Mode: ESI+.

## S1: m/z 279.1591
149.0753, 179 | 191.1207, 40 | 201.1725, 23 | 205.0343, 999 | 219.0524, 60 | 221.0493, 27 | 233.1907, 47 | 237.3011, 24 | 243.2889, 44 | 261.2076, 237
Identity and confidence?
The ion is C16H23O4+. A better scan would help confirm this. Some main peaks are unassigned, so the spectrum may be mixed. Eluted at 1.3 min.

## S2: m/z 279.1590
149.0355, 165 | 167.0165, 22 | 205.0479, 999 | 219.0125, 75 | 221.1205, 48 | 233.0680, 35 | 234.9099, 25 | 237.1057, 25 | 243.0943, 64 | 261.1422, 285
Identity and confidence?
The ion is C16H23O4+. A better scan would help confirm this. Some main peaks are unassigned, so the spectrum may be mixed. Eluted at 0.7 min.

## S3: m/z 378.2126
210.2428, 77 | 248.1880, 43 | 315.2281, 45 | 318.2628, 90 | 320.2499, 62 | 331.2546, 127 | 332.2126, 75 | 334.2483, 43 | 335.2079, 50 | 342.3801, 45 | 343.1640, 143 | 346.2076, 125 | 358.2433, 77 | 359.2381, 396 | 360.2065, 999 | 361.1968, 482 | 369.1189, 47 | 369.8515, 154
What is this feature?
Best ion formula, uncertain: C17H32NO8+. A better scan would help confirm this. Eluted at 2.2 min.

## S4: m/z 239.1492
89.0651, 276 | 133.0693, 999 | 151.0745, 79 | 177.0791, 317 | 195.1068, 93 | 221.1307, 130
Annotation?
The ion is C10H23O6+. A better scan would help confirm this. Eluted at 2.3 min.

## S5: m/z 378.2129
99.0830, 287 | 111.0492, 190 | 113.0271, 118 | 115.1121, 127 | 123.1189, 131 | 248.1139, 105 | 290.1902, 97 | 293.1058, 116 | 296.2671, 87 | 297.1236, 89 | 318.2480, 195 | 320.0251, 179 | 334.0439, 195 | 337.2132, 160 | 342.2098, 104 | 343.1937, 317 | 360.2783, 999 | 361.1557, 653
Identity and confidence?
Best ion formula, uncertain: C17H32NO8+. A better scan would help confirm this. Some main peaks are unassigned, so the spectrum may be mixed. Eluted at 0.8 min.

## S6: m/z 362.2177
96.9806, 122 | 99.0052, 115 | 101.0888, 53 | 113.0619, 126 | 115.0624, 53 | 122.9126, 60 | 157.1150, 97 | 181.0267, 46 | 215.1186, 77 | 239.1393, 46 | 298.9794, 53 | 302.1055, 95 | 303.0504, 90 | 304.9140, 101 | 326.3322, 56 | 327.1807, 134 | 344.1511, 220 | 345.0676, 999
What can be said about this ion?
The ion is C17H32NO7+. A better scan would help confirm this. Some main peaks are unassigned, so the spectrum may be mixed. Eluted at 2.1 min.

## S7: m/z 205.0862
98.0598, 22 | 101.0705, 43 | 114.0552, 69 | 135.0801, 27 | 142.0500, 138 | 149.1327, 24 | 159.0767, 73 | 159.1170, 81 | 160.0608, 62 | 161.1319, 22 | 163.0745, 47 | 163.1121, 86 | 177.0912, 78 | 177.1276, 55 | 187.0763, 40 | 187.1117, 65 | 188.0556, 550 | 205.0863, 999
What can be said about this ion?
Best ion formula, uncertain: C12H13O3+. A better scan would help confirm this. Eluted at 2.2 min.

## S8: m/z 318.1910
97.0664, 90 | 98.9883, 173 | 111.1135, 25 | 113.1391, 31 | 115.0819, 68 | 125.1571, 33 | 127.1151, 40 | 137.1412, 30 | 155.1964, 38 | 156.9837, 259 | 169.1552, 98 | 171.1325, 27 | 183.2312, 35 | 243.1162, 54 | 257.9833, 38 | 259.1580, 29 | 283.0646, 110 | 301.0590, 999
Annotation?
The ion is C15H28NO6+. A better scan would help confirm this. Some main peaks are unassigned, so the spectrum may be mixed. Eluted at 1.8 min.

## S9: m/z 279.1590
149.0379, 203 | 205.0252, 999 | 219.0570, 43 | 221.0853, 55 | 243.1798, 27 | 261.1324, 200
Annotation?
Best ion formula, uncertain: C16H23O4+. A better scan would help confirm this. Some main peaks are unassigned, so the spectrum may be mixed. Eluted at 2.1 min.

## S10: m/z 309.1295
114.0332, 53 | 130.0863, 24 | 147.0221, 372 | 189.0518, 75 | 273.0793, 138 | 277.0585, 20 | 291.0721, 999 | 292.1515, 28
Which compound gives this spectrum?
The ion is C11H21N2O8+. A better scan would help confirm this. Some main peaks are unassigned, so the spectrum may be mixed. Eluted at 2.3 min.

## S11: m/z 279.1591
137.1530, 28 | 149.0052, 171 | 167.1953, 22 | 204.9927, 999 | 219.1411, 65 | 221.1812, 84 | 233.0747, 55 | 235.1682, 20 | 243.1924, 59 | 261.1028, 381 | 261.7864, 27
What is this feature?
The ion is C16H23O4+. A better scan would help confirm this. Some main peaks are unassigned, so the spectrum may be mixed. Eluted at 0.3 min.

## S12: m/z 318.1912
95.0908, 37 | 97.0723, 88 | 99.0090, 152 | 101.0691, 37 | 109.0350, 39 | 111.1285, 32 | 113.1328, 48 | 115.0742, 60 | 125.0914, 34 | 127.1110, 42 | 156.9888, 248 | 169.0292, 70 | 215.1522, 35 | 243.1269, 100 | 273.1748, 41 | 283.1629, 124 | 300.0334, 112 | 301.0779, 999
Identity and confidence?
The ion is C15H28NO6+. A better scan would help confirm this. Some main peaks are unassigned, so the spectrum may be mixed. Eluted at 0.6 min.

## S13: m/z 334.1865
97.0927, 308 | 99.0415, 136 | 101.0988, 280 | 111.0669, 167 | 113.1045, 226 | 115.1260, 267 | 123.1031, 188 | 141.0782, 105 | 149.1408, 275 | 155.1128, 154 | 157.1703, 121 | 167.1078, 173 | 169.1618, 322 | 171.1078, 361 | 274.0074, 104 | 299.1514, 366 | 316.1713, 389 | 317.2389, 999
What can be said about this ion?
Small ions: 157.1703 C9H21N2+, 111.0669 C4H7N4+. No confident formula. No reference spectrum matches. Eluted at 0.1 min.

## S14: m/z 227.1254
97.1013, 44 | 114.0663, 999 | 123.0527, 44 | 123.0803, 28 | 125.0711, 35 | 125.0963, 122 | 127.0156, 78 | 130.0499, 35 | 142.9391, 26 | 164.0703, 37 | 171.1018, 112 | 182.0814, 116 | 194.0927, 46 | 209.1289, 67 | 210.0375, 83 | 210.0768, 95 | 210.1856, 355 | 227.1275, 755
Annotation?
Possibly a dimer of the ion at 114.0663. Small ions: 171.1018 C9H15O3+, 114.0663 C4H8N3O+. No confident formula. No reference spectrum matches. Eluted at 2.3 min.

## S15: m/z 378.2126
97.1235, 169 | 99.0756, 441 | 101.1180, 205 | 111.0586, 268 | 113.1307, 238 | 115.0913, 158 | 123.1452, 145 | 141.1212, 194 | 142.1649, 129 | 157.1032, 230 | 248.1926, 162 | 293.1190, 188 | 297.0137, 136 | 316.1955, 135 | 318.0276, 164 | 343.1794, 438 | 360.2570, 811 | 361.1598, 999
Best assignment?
Best ion formula, uncertain: C17H32NO8+. A better scan would help confirm this. Some main peaks are unassigned, so the spectrum may be mixed. Eluted at 1.8 min.

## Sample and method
Mass spectrometer: LTQ Velos ETD
Method: lipidomics LC-MS/MS positive mode
Run type: pooled QC
Data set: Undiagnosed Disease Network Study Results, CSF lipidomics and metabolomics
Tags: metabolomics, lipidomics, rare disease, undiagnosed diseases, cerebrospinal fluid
